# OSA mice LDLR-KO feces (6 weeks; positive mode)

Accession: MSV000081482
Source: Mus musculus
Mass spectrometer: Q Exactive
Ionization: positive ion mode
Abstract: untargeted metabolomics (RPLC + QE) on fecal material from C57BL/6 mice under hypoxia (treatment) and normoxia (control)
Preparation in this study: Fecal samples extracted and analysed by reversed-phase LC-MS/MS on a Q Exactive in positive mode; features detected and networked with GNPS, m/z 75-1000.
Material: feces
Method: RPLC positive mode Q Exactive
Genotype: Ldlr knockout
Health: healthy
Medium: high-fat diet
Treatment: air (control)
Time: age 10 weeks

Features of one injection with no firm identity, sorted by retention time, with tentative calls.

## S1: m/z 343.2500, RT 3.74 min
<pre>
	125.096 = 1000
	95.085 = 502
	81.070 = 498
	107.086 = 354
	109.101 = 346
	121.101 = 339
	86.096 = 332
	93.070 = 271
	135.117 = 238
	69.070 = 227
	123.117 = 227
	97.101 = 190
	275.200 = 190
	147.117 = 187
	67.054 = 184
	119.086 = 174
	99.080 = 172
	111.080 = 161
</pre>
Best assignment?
By mass alone: 109.101 C8H13+, 107.086 C8H11+, 95.085 C7H11+, 86.096 C5H12N+, 81.070 C6H9+.

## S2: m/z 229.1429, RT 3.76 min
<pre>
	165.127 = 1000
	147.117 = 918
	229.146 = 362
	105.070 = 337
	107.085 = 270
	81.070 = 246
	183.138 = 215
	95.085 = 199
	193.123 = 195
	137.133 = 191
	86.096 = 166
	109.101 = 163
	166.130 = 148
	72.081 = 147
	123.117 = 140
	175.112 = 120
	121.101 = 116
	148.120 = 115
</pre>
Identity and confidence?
Losses from the precursor: 2 H2O to 193.123, CH2O2 to 183.138, 3 H2O to 175.112, CH2O2 + H2O to 165.127. By mass alone: 137.133 C10H17+, 107.085 C8H11+, 95.085 C7H11+, 86.096 C5H12N+, 81.070 C6H9+.

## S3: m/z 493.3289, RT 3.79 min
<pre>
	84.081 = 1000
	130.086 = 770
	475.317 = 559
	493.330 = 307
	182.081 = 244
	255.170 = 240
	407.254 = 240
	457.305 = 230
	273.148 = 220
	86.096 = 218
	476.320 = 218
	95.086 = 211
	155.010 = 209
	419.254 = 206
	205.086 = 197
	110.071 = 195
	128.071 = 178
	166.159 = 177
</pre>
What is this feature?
Losses from the precursor: H2O to 475.317. Assigned ions: 475.317 C27H43N2O5+, 130.086 C6H12NO2+, 84.081 C5H10N+. C27H45N2O6+; most likely C27H44N2O6 as [M+H]+. No structure assigned. Confidence 0.75.

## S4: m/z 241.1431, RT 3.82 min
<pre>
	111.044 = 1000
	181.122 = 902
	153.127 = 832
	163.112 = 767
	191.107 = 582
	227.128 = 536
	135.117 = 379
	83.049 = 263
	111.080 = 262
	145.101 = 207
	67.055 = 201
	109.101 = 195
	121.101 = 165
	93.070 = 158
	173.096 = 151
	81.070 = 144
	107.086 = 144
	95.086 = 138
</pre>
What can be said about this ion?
Losses from the precursor: C2H4O2 to 181.122, C5H8O4 to 109.101, C6H10O4 to 95.086. Fragments: 181.122 C11H17O2+, 111.044 C6H7O2+. C13H21O4+; most likely C13H20O4 as [M+H]+. No structure assigned. Confidence 0.71.
Structure candidates for C13H20O4 [M+H]+, most likely first: methyl 7-(3-hydroxy-5-oxocyclopenten-1-yl)heptanoate, COC(=O)CCCCCCC1=CC(O)CC1=O 0.09; methyl 7-(2,5-dioxocyclopentyl)heptanoate, COC(=O)CCCCCCC1C(=O)CCC1=O 0.09; methyl 7-(2-methyl-5-oxo-2H-furan-4-yl)heptanoate, COC(=O)CCCCCCC1=CC(C)OC1=O 0.04; methyl 7-(4-hydroxy-5-oxocyclopenten-1-yl)heptanoate, COC(=O)CCCCCCC1=CCC(O)C1=O 0.04; none of these 0.74

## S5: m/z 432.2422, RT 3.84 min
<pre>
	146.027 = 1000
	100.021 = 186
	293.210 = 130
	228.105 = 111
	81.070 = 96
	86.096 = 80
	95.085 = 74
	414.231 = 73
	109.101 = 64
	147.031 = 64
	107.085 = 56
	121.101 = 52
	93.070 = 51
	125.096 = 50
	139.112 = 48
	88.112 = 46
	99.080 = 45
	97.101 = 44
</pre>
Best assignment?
Tentative formulas, best first: C21H38NO6S+ (score 0.73, explains 97%). The first would be C21H37NO6S as [M+H]+. Assuming C21H38NO6S+: fragments: 293.210 C18H29O3+, 228.105 C11H18NO2S+, 146.027 C5H8NO2S+, 100.021 C4H6NS+.

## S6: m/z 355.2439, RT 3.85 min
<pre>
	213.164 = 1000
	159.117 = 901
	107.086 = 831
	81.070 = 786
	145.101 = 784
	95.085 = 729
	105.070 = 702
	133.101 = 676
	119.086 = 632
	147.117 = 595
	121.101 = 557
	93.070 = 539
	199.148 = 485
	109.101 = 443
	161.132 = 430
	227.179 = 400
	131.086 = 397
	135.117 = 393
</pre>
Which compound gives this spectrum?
By mass alone: 159.117 C12H15+, 145.101 C11H13+, 107.086 C8H11+, 95.085 C7H11+, 81.070 C6H9+. Tentative formulas, best first: C27H31+ (score 0.11, explains 100%).

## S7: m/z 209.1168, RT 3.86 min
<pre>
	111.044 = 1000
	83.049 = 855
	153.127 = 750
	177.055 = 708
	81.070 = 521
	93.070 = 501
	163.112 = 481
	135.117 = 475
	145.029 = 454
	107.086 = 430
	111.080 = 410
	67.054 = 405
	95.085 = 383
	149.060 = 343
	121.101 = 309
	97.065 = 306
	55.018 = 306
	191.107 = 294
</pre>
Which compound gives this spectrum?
Losses from the precursor: H2O to 191.107, CH2O2 to 163.112, C2H2O3 to 135.117. The ion is C12H17O3+. This scan alone may not settle the call. Confidence 0.98.

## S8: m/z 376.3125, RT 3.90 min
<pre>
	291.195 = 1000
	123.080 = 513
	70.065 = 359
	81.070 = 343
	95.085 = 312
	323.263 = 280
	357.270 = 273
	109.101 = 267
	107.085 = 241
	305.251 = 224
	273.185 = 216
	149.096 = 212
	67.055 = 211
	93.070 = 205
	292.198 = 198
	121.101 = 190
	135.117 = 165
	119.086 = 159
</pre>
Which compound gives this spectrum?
By mass alone: 109.101 C8H13+, 107.085 C8H11+, 95.085 C7H11+, 81.070 C6H9+, 70.065 C4H8N+.

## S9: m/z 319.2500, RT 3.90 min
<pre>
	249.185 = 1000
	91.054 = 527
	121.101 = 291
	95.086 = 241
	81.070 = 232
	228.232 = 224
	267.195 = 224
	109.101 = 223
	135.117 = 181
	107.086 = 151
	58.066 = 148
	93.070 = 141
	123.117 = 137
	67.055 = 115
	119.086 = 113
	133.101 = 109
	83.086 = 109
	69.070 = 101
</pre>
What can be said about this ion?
By mass alone: 109.101 C8H13+, 107.086 C8H11+, 95.086 C7H11+, 91.054 C7H7+, 81.070 C6H9+.

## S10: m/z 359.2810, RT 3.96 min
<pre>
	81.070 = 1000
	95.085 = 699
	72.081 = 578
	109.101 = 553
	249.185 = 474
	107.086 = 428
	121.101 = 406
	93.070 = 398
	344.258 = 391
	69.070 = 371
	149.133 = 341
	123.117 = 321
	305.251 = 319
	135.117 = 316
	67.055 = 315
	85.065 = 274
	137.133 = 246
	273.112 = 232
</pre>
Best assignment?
Losses from the precursor: 3 H2O to 305.251. By mass alone: 109.101 C8H13+, 107.086 C8H11+, 95.085 C7H11+, 81.070 C6H9+, 72.081 C4H10N+.

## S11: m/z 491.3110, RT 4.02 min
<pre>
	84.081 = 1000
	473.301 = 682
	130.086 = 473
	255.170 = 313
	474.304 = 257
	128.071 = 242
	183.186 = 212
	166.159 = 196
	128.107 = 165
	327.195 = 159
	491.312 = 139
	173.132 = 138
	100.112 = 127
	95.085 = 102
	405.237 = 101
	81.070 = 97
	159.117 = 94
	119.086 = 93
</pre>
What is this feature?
Losses from the precursor: H2O to 473.301. Fragments: 473.301 C27H41N2O5+, 255.170 C13H23N2O3+, 183.186 C11H23N2+, 130.086 C6H12NO2+, 128.071 C6H10NO2+, 84.081 C5H10N+. Tentative composition C27H43N2O6+. Confidence 0.77.

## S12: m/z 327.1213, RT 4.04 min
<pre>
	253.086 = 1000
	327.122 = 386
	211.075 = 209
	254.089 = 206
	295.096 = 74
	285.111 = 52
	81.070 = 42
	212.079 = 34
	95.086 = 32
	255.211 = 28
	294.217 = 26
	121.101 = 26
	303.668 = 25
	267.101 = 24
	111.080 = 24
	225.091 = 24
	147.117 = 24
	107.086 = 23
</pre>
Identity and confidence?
Fragments: 295.096 C18H15O4+, 285.111 C17H17O4+, 253.086 C16H13O3+, 211.075 C14H11O2+. C19H19O5+; most likely C19H18O5 as [M+H]+. No structure assigned. Confidence 0.80.

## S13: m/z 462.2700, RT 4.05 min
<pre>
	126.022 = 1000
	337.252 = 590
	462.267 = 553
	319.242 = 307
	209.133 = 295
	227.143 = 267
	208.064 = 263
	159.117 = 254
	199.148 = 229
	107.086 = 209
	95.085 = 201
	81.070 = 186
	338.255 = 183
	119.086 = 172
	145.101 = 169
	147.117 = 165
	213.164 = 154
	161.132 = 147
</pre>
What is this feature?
Assigned ions: 337.252 C24H33O+, 319.242 C24H31+, 126.022 C2H8NO3S+. Tentative composition C26H40NO4S+. Confidence 0.64.

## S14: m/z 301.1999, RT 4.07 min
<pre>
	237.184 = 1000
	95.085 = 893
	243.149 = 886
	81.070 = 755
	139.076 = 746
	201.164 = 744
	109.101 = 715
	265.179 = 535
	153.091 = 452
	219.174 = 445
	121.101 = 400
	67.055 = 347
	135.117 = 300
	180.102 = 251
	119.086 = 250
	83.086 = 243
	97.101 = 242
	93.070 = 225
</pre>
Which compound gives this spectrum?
Losses from the precursor: 2 H2O to 265.179, CH2O2 + H2O to 237.184. By mass alone: 135.117 C10H15+, 109.101 C8H13+, 95.085 C7H11+, 81.070 C6H9+, 67.055 C5H7+.

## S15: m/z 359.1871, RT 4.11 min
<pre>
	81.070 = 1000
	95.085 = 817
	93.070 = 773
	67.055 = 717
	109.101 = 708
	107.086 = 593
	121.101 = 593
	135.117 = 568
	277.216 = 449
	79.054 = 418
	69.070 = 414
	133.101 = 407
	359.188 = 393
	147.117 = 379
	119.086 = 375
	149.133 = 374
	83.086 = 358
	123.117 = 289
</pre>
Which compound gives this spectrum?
By mass alone: 109.101 C8H13+, 95.085 C7H11+, 93.070 C7H9+, 81.070 C6H9+, 67.055 C5H7+.

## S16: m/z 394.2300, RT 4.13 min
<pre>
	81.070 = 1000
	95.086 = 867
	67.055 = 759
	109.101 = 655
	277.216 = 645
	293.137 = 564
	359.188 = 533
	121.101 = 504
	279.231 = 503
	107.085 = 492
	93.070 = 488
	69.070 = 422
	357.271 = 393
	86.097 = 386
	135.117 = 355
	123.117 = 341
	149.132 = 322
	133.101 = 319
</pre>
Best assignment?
By mass alone: 109.101 C8H13+, 107.085 C8H11+, 95.086 C7H11+, 81.070 C6H9+, 67.055 C5H7+.

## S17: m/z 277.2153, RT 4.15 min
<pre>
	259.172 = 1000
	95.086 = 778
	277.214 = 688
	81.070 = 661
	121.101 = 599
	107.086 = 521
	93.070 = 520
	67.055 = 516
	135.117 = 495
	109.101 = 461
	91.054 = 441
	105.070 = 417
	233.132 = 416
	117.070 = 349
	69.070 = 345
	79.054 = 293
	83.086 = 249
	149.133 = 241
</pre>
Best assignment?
By mass alone: 107.086 C8H11+, 95.086 C7H11+, 93.070 C7H9+, 81.070 C6H9+, 67.055 C5H7+.

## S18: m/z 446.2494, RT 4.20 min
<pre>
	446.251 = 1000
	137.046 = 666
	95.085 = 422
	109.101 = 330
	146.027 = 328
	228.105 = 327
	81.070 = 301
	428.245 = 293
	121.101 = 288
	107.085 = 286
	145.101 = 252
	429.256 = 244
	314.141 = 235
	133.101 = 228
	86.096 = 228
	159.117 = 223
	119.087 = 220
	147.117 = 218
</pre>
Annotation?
By mass alone: 145.101 C11H13+, 109.101 C8H13+, 107.085 C8H11+, 95.085 C7H11+, 81.070 C6H9+.

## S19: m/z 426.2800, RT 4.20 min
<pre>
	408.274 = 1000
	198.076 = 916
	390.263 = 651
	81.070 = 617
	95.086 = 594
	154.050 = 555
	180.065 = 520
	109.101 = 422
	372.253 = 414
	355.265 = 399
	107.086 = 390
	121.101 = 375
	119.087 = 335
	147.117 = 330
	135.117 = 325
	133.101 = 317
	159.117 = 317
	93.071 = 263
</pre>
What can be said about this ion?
By mass alone: 147.117 C11H15+, 109.101 C8H13+, 107.086 C8H11+, 95.086 C7H11+, 81.070 C6H9+.

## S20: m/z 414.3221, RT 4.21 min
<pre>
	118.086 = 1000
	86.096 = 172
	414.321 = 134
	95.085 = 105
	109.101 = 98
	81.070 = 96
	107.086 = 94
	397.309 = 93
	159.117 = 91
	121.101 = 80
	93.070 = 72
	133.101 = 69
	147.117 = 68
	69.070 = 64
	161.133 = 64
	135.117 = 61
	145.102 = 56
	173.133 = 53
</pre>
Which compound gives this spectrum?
By mass alone: 118.086 C5H12NO2+, 109.101 C8H13+, 95.085 C7H11+, 86.096 C5H12N+, 81.070 C6H9+. Tentative formulas, best first: C23H44NO5+ (score 0.35, explains 88%).

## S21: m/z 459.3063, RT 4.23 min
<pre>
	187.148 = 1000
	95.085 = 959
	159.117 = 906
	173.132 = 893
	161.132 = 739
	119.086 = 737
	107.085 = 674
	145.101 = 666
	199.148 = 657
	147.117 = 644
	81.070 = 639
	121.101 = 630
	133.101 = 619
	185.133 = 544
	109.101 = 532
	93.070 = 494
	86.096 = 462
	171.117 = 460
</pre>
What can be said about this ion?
By mass alone: 173.132 C13H17+, 161.132 C12H17+, 159.117 C12H15+, 119.086 C9H11+, 95.085 C7H11+. Tentative formulas, best first: C23H43N2O7+ (score 0.13, explains 100%).

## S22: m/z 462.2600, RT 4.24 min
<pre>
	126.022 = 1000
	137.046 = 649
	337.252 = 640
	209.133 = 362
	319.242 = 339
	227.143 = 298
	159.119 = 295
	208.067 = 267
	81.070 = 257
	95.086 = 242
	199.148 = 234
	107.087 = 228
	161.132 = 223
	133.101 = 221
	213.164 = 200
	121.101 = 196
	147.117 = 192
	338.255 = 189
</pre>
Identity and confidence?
By mass alone: 161.132 C12H17+, 133.101 C10H13+, 107.087 C8H11+, 95.086 C7H11+, 81.070 C6H9+.

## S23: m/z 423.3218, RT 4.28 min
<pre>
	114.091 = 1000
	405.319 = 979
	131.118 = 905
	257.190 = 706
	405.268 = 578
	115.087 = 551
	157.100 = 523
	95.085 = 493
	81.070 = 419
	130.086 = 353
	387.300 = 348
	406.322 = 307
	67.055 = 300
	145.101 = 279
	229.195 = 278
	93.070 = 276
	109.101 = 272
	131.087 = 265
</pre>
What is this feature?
Losses from the precursor: 2 H2O to 387.300. Peaks explained: 131.118 C6H15N2O+, 115.087 C5H11N2O+, 114.091 C6H12NO+. C24H43N2O4+; most likely C24H42N2O4 as [M+H]+. No structure assigned. Confidence 0.83.

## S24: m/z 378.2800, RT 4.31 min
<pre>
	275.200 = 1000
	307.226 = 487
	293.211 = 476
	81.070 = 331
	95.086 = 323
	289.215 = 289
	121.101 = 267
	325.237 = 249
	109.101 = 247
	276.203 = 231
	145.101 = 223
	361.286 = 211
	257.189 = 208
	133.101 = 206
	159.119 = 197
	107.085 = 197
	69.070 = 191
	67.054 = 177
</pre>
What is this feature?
By mass alone: 145.101 C11H13+, 133.101 C10H13+, 109.101 C8H13+, 95.086 C7H11+, 81.070 C6H9+.

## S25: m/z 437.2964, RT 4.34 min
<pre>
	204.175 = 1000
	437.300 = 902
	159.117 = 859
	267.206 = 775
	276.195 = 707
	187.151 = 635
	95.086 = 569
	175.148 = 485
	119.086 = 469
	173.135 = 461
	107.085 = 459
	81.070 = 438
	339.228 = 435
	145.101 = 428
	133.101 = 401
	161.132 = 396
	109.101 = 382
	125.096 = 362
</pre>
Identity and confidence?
By mass alone: 159.117 C12H15+, 119.086 C9H11+, 107.085 C8H11+, 95.086 C7H11+, 81.070 C6H9+.
